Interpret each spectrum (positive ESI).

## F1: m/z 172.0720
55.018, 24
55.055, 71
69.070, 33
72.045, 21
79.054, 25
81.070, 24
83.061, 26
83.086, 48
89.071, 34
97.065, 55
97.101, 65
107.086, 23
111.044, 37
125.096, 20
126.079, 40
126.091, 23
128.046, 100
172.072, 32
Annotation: Tentative composition C6H10N3O3+. Another ion of the same compound would help confirm this. RT = 27 s

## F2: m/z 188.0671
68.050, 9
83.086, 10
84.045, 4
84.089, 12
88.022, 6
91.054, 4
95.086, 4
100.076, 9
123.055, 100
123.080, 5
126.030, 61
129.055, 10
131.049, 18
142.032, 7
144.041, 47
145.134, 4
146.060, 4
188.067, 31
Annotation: Ion formula C6H10N3O4+; adduct and structure open. RT = 17 s

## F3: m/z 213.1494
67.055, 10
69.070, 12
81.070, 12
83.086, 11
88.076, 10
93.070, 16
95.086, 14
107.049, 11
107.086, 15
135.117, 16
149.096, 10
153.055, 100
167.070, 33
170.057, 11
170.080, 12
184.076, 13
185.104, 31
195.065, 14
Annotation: Likely formula C12H20O3 ([M+H]+, ion C12H21O3+). Some main peaks are unassigned, so the spectrum may be mixed. RT = 29 s

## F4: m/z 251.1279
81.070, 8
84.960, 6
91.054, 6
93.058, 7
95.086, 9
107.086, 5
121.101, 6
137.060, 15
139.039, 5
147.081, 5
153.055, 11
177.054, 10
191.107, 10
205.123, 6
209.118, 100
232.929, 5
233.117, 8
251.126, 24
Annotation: Likely formula C14H18O4 ([M+H]+, ion C14H19O4+). This scan alone may not settle the call. (p = 0.77). RT = 37 s.
Peak assignments: 81.070 C6H9+; 91.054 C7H7+; 95.086 C7H11+; 107.086 C8H11+; 121.101 C9H13+; 137.060 C8H9O2+; 139.039 C7H7O3+; 147.081 C10H11O+; 153.055 C8H9O3+ (loss of C6H10O); 177.054 C10H9O3+ (loss of C4H10O); 191.107 C12H15O2+ (loss of C2H4O2); 205.123 C13H17O2+ (loss of CH2O2); 209.118 C12H17O3+ (loss of C2H2O); 233.117 C14H17O3+ (loss of H2O); 251.126 C14H19O4+ precursor

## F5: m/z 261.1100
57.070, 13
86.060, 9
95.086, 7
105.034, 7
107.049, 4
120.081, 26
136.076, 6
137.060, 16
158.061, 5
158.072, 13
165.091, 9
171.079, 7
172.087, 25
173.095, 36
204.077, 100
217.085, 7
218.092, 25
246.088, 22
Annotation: Candidate ion formulas, none certain: C11H13N6O2+ (94% of fragment height). Assuming C11H13N6O2+: fragments: 204.077 C10H10N3O2+, 172.087 C10H10N3+, 158.072 C9H8N3+, 136.076 C8H10NO+, 120.081 C8H10N+, 105.034 C7H5O+, 95.086 C7H11+, 86.060 C4H8NO+, 57.070 C4H9+. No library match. RT = 21 s

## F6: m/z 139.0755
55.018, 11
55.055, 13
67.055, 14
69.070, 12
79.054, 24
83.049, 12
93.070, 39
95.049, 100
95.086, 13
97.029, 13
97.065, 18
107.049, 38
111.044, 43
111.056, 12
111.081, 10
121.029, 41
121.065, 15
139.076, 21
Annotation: Likely formula C8H10O2 ([M+H]+, ion C8H11O2+). (p = 0.89). RT = 13 s.
Peak assignments: 55.018 C3H3O+ (loss of C5H8O); 55.055 C4H7+ (loss of C4H4O2); 67.055 C5H7+ (loss of C3H4O2); 69.070 C5H9+ (loss of C3H2O2); 79.054 C6H7+ (loss of C2H4O2); 83.049 C5H7O+ (loss of C3H4O); 93.070 C7H9+ (loss of CH2O2); 95.049 C6H7O+ (loss of C2H4O); 95.086 C7H11+ (loss of CO2); 97.029 C5H5O2+ (loss of C3H6); 97.065 C6H9O+ (loss of C2H2O); 107.049 C7H7O+ (loss of CH4O); 111.044 C6H7O2+ (loss of C2H4); 111.081 C7H11O+ (loss of CO); 121.065 C8H9O+ (loss of H2O); 139.076 C8H11O2+ precursor

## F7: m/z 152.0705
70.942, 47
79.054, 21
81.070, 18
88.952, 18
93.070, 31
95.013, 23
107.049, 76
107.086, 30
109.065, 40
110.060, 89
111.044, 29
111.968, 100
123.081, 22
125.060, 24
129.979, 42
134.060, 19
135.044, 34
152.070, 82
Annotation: Likely formula C8H9NO2 ([M+H]+, ion C8H10NO2+). (p = 0.74). RT = 33 s.
Peak assignments: 79.054 C6H7+ (loss of C2H3NO2); 81.070 C6H9+ (loss of C2HNO2); 93.070 C7H9+ (loss of CHNO2); 95.013 C5H3O2+ (loss of C3H7N); 107.049 C7H7O+ (loss of CH3NO); 109.065 C7H9O+ (loss of HNCO); 110.060 C6H8NO+ (loss of C2H2O); 111.044 C6H7O2+ (loss of C2H3N); 125.060 C7H9O2+ (loss of HCN); 134.060 C8H8NO+ (loss of H2O); 135.044 C8H7O2+ (loss of NH3); 152.070 C8H10NO2+ precursor
Candidates for C8H9NO2 [M+H]+, with the chance of each: 9% Acetaminophen, CC(=O)Nc1ccc(O)cc1; 4% 1,2,3,6-Tetrahydrophthalimide, O=C1NC(=O)C2CC=CCC12; 87% not listed

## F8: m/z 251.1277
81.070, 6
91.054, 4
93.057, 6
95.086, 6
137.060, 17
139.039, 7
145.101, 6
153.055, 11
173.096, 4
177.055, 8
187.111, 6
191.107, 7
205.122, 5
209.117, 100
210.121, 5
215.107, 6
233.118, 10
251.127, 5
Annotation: Reads as magnesium adduct ion (MgC14H17N3+). (p = 0.52). RT = 16 s

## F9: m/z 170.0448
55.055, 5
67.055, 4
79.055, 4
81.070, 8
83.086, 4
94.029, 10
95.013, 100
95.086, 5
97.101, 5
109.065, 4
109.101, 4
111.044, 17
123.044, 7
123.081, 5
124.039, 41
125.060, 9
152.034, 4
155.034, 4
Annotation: [M+H]+ of C7H7NO4; probably N-(2-furoyl)glycine, O=C(O)CNC(=O)c1ccco1 or a near isomer. (p = 0.78). RT = 30 s.
Peak assignments: 55.055 C4H7+; 67.055 C5H7+; 79.055 C6H7+ (loss of CHNO4); 94.029 C5H4NO+ (loss of C2H4O3); 95.013 C5H3O2+ (loss of C2H5NO2); 111.044 C6H7O2+ (loss of CHNO2); 124.039 C6H6NO2+ (loss of CH2O2); 152.034 C7H6NO3+ (loss of H2O)
Candidates for C7H7NO4 [M+H]+, with the chance of each: 41% N-(2-furoyl)glycine, O=C(O)CNC(=O)c1ccco1; 59% not listed

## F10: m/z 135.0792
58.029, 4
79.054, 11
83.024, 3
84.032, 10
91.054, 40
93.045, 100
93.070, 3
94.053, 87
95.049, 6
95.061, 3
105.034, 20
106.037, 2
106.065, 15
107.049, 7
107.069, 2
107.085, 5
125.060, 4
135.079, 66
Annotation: Small ions: 107.049 C7H7O+, 106.065 C7H8N+, 95.049 C6H7O+, 93.045 C5H5N2+, 91.054 C7H7+, 79.054 C6H7+. Possible markers: 91.054 (benzyl or tropylium). No confident formula. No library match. RT = 19 s

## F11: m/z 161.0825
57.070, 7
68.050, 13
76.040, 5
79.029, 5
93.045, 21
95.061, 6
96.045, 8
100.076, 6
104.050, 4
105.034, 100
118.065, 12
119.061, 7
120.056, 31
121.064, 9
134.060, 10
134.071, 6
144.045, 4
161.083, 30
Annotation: Tentative composition C8H9N4+. RT = 22 s

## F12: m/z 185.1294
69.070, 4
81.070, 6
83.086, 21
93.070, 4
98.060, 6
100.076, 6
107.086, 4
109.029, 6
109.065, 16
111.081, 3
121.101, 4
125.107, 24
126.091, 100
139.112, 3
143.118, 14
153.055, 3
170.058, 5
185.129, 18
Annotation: Likely formula C9H16N2O2 ([M+H]+, ion C9H17N2O2+). (p = 0.81). RT = 25 s.
Peak assignments: 81.070 C6H9+; 83.086 C6H11+; 98.060 C5H8NO+ (loss of C4H9NO); 100.076 C5H10NO+ (loss of C4H7NO); 109.065 C7H9O+ (loss of C2H8N2O); 125.107 C7H13N2+ (loss of C2H4O2); 126.091 C7H12NO+ (loss of C2H5NO); 143.118 C7H15N2O+ (loss of C2H2O); 185.129 C9H17N2O2+ precursor
Candidates for C9H16N2O2 [M+H]+, with the chance of each: 36% N-[3-(2-oxopyrrolidin-1-yl)propyl]acetamide, CC(=O)NCCCN1CCCC1=O; 64% not listed

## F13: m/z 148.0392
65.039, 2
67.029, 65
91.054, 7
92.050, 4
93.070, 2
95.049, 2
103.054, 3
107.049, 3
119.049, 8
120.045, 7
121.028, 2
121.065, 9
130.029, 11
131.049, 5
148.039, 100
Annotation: Ion formula C8H6NO2+; adduct and structure open. RT = 24 s

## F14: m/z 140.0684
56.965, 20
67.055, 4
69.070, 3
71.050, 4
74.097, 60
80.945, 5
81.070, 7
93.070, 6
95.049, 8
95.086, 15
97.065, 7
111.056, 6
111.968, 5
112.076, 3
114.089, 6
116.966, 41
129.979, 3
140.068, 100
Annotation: Tentative composition C5H11NNaO2+. The call may need more than this one scan. Some main peaks are unassigned, so the spectrum may be mixed. RT = 39 s

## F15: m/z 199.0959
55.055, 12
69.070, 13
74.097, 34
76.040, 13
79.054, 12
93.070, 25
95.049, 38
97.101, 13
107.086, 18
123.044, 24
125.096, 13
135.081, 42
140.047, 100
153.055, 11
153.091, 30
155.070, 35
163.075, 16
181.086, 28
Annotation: Likely formula C10H14O4 ([M+H]+, ion C10H15O4+). (p = 0.80). RT = 28 s.
Peak assignments: 55.055 C4H7+; 69.070 C5H9+; 79.054 C6H7+; 93.070 C7H9+; 95.049 C6H7O+; 97.101 C7H13+; 107.086 C8H11+ (loss of C2H4O4); 123.044 C7H7O2+ (loss of C3H8O2); 125.096 C8H13O+ (loss of C2H2O3); 135.081 C9H11O+ (loss of CH2O2 + H2O); 140.047 C7H8O3+•; 153.055 C8H9O3+ (loss of C2H6O); 153.091 C9H13O2+ (loss of CH2O2); 155.070 C8H11O3+ (loss of C2H4O); 163.075 C10H11O2+ (loss of 2 H2O); 181.086 C10H13O3+ (loss of H2O)

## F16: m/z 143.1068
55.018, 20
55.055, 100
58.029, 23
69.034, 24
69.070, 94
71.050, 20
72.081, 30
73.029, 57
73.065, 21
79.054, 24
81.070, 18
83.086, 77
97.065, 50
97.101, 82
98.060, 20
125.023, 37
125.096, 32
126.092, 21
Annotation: Likely formula C8H14O2 ([M+H]+, ion C8H15O2+). (p = 0.79). RT = 8 s.
Peak assignments: 55.018 C3H3O+ (loss of C5H12O); 55.055 C4H7+ (loss of C4H8O2); 69.034 C4H5O+ (loss of C4H10O); 69.070 C5H9+ (loss of C3H6O2); 71.050 C4H7O+ (loss of C4H8O); 73.029 C3H5O2+ (loss of C5H10); 73.065 C4H9O+ (loss of C4H6O); 79.054 C6H7+ (loss of C2H8O2); 81.070 C6H9+ (loss of C2H6O2); 83.086 C6H11+ (loss of C2H4O2); 97.065 C6H9O+ (loss of C2H6O); 97.101 C7H13+ (loss of CH2O2); 125.096 C8H13O+ (loss of H2O)

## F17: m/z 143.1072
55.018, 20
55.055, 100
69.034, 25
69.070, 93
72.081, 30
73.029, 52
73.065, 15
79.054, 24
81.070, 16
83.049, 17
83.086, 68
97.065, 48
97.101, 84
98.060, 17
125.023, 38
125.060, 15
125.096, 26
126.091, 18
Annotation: Likely formula C8H14O2 ([M+H]+, ion C8H15O2+). (p = 0.79). RT = 30 s.
Peak assignments: 55.018 C3H3O+ (loss of C5H12O); 55.055 C4H7+ (loss of C4H8O2); 69.034 C4H5O+ (loss of C4H10O); 69.070 C5H9+ (loss of C3H6O2); 73.029 C3H5O2+ (loss of C5H10); 73.065 C4H9O+ (loss of C4H6O); 79.054 C6H7+ (loss of C2H8O2); 81.070 C6H9+ (loss of C2H6O2); 83.049 C5H7O+ (loss of C3H8O); 83.086 C6H11+ (loss of C2H4O2); 97.065 C6H9O+ (loss of C2H6O); 97.101 C7H13+ (loss of CH2O2); 125.096 C8H13O+ (loss of H2O)

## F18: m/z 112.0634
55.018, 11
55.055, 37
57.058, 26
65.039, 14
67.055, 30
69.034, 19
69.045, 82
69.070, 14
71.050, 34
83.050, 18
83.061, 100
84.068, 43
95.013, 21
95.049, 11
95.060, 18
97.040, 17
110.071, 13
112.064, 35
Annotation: Neutral losses: CO to 84.068. Small ions: 97.040 C4H5N2O+, 95.060 C5H7N2+, 83.061 C4H7N2+, 83.050 C5H7O+, 71.050 C4H7O+, 69.045 C3H5N2+, 69.034 C4H5O+, 67.055 C5H7+, 65.039 C5H5+, 55.055 C4H7+, 55.018 C3H3O+. No confident formula. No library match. RT = 18 s

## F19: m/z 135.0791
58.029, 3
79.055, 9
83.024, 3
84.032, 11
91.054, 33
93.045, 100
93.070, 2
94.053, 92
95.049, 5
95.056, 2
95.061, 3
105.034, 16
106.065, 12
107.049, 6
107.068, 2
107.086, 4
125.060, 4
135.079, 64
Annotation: Small ions: 107.049 C7H7O+, 106.065 C7H8N+, 93.045 C5H5N2+, 91.054 C7H7+, 79.055 C6H7+. Possible markers: 91.054 (benzyl or tropylium). No confident formula. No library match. RT = 29 s

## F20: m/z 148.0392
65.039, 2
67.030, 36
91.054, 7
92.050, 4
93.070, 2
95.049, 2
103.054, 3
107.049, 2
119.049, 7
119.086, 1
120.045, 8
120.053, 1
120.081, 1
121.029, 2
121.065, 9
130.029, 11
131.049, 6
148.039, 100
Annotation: Ion formula C8H6NO2+; adduct and structure open. RT = 13 s

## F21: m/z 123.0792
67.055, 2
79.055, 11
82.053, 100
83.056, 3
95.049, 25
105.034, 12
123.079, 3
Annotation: Small ions: 95.049 C6H7O+, 79.055 C6H7+. No confident formula. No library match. RT = 21 s

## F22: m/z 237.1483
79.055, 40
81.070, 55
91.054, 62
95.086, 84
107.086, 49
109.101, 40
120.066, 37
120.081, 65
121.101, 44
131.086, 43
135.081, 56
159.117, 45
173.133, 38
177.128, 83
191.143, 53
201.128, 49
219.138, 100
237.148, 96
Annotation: Neutral losses: H2O to 219.138, 2 H2O to 201.128, CH2O2 to 191.143, C2H4O2 to 177.128. Small ions: 173.133 C13H17+, 159.117 C12H15+, 135.081 C9H11O+, 131.086 C10H11+, 121.101 C9H13+, 109.101 C8H13+, 107.086 C8H11+, 95.086 C7H11+, 91.054 C7H7+, 81.070 C6H9+, 79.055 C6H7+. Possible markers: 91.054 (benzyl or tropylium). No confident formula. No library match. RT = 18 s

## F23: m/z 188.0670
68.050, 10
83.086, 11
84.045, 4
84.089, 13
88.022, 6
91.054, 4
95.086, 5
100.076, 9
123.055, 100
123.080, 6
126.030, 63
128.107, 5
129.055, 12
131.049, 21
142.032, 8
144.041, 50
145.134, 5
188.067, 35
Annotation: Ion formula C6H10N3O4+; adduct and structure open. RT = 28 s

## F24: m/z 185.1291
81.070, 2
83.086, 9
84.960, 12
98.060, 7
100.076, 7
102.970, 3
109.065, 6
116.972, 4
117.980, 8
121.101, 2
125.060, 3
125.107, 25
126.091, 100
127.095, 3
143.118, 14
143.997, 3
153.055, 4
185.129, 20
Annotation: Likely formula C9H16N2O2 ([M+H]+, ion C9H17N2O2+). (p = 0.87). RT = 36 s.
Peak assignments: 83.086 C6H11+; 98.060 C5H8NO+ (loss of C4H9NO); 100.076 C5H10NO+ (loss of C4H7NO); 109.065 C7H9O+ (loss of C2H8N2O); 125.107 C7H13N2+ (loss of C2H4O2); 126.091 C7H12NO+ (loss of C2H5NO); 143.118 C7H15N2O+ (loss of C2H2O); 185.129 C9H17N2O2+ precursor
Candidates for C9H16N2O2 [M+H]+, with the chance of each: 51% N-[3-(2-oxopyrrolidin-1-yl)propyl]acetamide, CC(=O)NCCCN1CCCC1=O; 49% not listed

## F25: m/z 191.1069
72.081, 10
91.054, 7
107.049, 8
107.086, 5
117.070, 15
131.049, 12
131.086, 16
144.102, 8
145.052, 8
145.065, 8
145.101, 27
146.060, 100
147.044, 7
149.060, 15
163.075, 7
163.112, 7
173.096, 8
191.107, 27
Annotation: Ion formula C12H15O2+; adduct and structure open. RT = 30 s

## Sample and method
Instrument: Q Exactive
Run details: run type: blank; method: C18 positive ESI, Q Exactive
Dataset: Amerindians UrbanizationGradient
MassIVE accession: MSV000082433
